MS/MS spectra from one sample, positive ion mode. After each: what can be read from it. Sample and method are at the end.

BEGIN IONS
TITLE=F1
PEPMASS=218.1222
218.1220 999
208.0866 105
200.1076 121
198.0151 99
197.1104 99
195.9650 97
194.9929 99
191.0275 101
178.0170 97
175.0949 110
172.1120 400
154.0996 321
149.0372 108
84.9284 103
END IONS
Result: Formula: undetermined. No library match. tR 1.2 min.

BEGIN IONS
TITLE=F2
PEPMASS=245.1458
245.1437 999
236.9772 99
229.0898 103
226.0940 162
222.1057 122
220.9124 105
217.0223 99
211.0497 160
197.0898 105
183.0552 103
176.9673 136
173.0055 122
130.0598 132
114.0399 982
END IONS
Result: Formula: undetermined. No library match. tR 1.3 min.

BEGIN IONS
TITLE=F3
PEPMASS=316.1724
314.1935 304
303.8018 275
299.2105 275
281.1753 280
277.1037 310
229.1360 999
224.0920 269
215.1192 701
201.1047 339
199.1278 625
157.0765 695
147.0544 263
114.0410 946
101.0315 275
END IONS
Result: Formula: undetermined. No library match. tR 1.4 min.

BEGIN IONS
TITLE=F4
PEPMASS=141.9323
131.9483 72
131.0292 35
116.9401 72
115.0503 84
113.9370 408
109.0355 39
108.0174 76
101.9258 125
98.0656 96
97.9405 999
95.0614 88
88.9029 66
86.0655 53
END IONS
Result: Reads as inorganic or metal-containing ion. tR 1.4 min.

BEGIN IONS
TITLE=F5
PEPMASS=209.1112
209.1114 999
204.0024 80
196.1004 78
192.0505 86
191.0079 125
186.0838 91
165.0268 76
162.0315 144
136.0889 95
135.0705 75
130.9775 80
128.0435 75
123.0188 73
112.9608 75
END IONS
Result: Formula: undetermined. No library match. tR 1.4 min.

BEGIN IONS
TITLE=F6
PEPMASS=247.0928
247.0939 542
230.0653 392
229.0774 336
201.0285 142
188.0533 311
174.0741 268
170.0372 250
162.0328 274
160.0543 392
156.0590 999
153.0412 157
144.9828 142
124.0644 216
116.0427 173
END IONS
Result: Losses from the precursor: NH3 to 230.0653. Formula: undetermined. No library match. tR 1.5 min.

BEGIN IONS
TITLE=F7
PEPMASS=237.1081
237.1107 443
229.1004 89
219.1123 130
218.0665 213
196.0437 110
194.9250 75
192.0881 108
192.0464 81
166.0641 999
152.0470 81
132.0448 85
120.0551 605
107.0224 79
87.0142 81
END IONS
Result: Fragments with one fitting formula: 120.0551 C6H6N3+. Formula: undetermined. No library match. tR 1.7 min.

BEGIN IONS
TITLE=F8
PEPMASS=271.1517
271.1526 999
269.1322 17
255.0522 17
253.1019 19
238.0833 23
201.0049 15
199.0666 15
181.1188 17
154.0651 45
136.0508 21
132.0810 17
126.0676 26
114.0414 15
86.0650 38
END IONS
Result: Fragments with one fitting formula: 132.0810 C9H10N+. Formula: undetermined. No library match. tR 1.8 min.

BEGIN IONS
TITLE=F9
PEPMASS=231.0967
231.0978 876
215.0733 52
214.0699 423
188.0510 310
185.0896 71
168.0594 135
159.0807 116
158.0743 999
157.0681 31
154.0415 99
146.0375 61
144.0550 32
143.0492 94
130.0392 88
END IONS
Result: Losses from the precursor: NH3 to 214.0699. Fragments with one fitting formula: 130.0392 C7H4N3+. Formula: undetermined. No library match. tR 1.9 min.

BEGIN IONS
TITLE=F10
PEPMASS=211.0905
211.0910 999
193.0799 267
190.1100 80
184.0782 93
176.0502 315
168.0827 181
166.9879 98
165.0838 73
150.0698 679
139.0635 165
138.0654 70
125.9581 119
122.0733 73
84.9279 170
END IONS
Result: Losses from the precursor: H2O to 193.0799, HCN to 184.0782, HNCO to 168.0827, CH2O2 to 165.0838. Formula: undetermined. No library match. tR 1.9 min.

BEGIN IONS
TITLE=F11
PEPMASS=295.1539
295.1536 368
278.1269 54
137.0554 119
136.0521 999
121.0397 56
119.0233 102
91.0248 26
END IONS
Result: Tentative formulas, best first: C12H27N2O2S2+ 0.09. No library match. tR 1.9 min.

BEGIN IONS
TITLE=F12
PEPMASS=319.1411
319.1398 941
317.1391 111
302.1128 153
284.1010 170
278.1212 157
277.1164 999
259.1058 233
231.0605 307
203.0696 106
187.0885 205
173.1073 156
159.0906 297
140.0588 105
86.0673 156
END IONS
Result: Ion formula probably C15H19N4O4+. tR 1.9 min.

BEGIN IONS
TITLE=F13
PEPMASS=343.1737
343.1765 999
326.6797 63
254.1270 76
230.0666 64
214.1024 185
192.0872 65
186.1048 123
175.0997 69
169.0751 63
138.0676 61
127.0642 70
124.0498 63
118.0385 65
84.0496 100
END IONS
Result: Fragments with one fitting formula: 124.0498 C5H6N3O+. Formula: undetermined. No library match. tR 1.9 min.

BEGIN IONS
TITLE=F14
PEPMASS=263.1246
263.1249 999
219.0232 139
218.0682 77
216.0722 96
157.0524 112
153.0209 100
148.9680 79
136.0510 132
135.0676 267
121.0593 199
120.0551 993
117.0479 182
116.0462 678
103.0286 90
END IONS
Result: Fragments with one fitting formula: 120.0551 C6H6N3+. Formula: undetermined. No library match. tR 2.0 min.

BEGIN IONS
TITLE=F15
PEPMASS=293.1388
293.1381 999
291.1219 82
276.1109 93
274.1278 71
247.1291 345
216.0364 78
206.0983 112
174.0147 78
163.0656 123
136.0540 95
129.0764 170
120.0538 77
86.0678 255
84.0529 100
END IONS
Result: Losses from the precursor: NH3 to 276.1109. Formula: undetermined. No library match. tR 2.0 min.

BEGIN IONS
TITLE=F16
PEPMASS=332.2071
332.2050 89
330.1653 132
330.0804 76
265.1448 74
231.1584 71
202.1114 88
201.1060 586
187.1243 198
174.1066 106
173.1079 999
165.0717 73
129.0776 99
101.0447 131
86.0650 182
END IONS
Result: Formula: undetermined. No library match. tR 2.0 min.

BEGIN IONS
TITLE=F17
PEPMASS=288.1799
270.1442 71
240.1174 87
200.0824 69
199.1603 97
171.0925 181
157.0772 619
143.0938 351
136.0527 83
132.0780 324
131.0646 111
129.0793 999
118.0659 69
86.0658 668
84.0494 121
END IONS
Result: Fragments with one fitting formula: 118.0659 C8H8N+. Formula: undetermined. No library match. tR 2.0 min.

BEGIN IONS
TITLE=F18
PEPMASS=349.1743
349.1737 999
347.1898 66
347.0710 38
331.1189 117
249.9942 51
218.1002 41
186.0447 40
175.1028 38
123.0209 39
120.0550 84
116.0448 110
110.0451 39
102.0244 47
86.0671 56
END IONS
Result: Fragments with one fitting formula: 120.0550 C6H6N3+. Formula: undetermined. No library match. tR 2.1 min.

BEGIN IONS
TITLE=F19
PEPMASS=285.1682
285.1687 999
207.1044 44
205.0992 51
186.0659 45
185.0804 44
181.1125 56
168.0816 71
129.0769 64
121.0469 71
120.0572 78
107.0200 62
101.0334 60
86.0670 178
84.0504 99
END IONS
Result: Formula: undetermined. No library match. tR 2.2 min.

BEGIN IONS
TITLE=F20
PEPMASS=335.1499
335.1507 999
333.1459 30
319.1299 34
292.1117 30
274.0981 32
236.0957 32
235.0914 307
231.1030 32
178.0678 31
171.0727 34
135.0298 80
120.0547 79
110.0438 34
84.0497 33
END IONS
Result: Formula: undetermined. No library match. tR 2.2 min.

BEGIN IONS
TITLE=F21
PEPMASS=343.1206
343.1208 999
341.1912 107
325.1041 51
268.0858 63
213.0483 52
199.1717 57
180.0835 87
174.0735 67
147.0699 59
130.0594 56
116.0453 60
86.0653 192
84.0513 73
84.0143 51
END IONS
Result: Losses from the precursor: C2H5NO2 to 268.0858. Formula: undetermined. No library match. tR 2.3 min.

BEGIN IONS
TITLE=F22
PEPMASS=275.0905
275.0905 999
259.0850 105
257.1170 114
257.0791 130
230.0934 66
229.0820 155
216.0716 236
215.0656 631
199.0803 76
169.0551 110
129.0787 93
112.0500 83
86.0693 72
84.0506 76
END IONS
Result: Ion formula probably C13H16NaO5+. tR 2.3 min.

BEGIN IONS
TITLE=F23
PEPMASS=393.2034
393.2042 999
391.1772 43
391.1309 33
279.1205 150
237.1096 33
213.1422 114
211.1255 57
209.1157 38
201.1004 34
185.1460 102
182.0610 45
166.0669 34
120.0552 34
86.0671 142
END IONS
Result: Fragments with one fitting formula: 120.0552 C6H6N3+. Formula: undetermined. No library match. tR 2.3 min.

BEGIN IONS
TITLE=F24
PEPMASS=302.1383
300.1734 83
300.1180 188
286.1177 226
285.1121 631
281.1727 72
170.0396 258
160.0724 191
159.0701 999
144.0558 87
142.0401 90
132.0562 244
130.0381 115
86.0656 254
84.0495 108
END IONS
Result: Formula: undetermined. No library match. tR 2.3 min.

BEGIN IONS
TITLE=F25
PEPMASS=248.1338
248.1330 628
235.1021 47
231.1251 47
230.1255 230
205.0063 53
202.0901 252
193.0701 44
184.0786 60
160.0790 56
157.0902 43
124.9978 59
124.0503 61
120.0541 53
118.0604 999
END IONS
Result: Losses from the precursor: C2H6O to 202.0901. Formula: undetermined. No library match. tR 2.4 min.

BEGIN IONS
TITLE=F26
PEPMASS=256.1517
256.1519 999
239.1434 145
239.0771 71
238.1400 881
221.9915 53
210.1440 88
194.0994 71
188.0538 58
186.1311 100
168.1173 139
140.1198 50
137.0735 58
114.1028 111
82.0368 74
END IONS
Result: Losses from the precursor: H2O to 238.1400, CH2O2 to 210.1440. Formula: undetermined. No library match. tR 2.4 min.

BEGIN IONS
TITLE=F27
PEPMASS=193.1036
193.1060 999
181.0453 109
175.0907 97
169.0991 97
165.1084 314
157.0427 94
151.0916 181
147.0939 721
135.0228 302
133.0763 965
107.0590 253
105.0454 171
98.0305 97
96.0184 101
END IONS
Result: Losses from the precursor: CO to 165.1084, C2H2O to 151.0916. Formula: undetermined. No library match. tR 2.4 min.

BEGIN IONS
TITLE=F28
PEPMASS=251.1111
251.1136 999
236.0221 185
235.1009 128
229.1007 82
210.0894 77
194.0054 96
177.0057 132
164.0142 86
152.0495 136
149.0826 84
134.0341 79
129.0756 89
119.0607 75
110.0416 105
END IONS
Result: Formula: undetermined. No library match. tR 2.4 min.

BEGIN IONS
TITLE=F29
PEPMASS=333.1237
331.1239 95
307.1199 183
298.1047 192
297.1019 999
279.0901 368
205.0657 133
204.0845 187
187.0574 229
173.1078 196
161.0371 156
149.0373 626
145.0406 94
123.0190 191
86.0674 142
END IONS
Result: Losses from the precursor: 2 H2O to 297.1019, 3 H2O to 279.0901. Fragments with one fitting formula: 123.0190 C5H3N2O2+. Formula: undetermined. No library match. tR 2.4 min.

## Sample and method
Organism or sample type: Homo sapiens
Acquired on: maXis
Material: feces on swab
Treatment: storage in 95% ethanol
Project: 20200205 FecalKit LCMS Evaluation
